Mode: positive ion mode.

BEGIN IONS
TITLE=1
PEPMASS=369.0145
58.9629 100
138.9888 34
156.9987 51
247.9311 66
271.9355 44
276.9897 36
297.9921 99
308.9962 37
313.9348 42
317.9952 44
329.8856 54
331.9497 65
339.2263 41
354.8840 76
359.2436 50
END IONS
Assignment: Likely inorganic or metal-containing ion. A better scan would help confirm this. (p = 0.78). Retention 0.1 min.

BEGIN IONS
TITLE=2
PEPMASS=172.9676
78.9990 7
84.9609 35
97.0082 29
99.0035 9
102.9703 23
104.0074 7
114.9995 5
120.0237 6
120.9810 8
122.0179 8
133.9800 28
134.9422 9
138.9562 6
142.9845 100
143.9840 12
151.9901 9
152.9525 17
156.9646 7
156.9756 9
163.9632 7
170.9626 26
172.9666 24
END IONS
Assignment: Likely inorganic or metal-containing ion. (p = 0.80). Retention 0.2 min.

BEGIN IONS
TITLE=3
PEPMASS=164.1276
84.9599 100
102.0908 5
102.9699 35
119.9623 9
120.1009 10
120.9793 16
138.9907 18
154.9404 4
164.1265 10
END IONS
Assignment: Tentative composition C7H18NO3+. A better scan would help confirm this. Much of the strong signal is not assigned to this ion. Retention 0.3 min.

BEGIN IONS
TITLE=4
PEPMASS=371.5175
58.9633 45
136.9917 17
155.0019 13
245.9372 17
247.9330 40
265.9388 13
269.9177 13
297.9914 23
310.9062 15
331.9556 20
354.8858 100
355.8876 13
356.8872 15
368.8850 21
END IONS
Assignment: Likely inorganic or metal-containing ion. (p = 0.80). Retention 0.5 min.

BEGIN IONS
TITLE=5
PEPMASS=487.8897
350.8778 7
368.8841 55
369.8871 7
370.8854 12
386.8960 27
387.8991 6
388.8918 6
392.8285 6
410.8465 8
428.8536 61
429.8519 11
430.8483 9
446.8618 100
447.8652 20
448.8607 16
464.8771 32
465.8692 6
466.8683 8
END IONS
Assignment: Likely inorganic or metal-containing ion. (p = 0.80). Retention 0.9 min.

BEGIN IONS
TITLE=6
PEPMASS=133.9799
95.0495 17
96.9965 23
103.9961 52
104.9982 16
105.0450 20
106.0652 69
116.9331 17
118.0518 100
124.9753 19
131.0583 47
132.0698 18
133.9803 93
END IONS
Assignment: No annotation. Retention 0.9 min.

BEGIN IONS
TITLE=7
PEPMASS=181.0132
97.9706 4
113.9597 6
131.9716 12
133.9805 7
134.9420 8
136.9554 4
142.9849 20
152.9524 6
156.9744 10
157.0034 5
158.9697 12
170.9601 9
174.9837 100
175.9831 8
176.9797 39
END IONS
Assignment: Likely inorganic or metal-containing ion. (p = 0.80). Retention 1.4 min.

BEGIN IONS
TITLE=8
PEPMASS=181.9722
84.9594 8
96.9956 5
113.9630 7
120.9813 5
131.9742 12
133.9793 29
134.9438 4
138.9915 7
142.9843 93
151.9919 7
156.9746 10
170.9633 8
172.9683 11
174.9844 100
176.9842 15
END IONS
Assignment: Likely inorganic or metal-containing ion. (p = 0.80). Retention 1.4 min.

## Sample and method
Organism: Mus musculus
Acquired on: impact
Preparation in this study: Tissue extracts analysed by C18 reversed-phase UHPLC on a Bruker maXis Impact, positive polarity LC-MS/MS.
This injection: material: vagina; method: C18 RP-UHPLC positive maXis Impact; treatment: GBS colonization
